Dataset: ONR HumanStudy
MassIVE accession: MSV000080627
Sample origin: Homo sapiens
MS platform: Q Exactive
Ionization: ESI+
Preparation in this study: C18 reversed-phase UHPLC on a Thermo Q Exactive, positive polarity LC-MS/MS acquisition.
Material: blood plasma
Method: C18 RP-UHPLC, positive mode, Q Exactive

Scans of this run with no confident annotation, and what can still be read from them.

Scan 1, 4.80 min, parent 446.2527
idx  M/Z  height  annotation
1  69.034  5  C4H5O+
2  107.086  8  C8H11+
3  119.085  100  C9H11+
4  120.089  11
5  129.054  4  C6H9O3+
6  133.065  26  C9H9O+
7  135.080  32  C9H11O+
8  147.067  4
9  184.074  4
10  426.318  7
-> C25H36NO6+; most likely C25H32O6 as [M+NH4]+. No structure assigned. Estimated probability 0.87.
Chance of each structure for C25H32O6 [M+NH4]+: Cc1ccc(C2OC(C(O)CO)C3OC(c4ccc(C)c(C)c4)OC(C)C3O2)cc1C, p=13% | Cc1ccc(C2OC3COC(c4ccc(C(C)C)cc4)OC3C(C(O)CO)O2)cc1C, p=9% | Cc1ccc(C2OCC3OC(c4ccc(C(C)C)cc4)OC(C(O)CO)C3O2)cc1C, p=5% | other, p=73%

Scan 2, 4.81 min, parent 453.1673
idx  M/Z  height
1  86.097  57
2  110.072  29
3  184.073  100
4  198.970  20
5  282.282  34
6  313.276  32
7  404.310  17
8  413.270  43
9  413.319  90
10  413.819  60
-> Low-mass fragments fit 86.097 C5H12N+.

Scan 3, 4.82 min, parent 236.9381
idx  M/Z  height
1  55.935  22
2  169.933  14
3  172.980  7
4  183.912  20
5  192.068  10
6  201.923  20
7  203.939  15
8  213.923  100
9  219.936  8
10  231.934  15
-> Likely inorganic or metal-containing ion. Estimated probability 0.80.
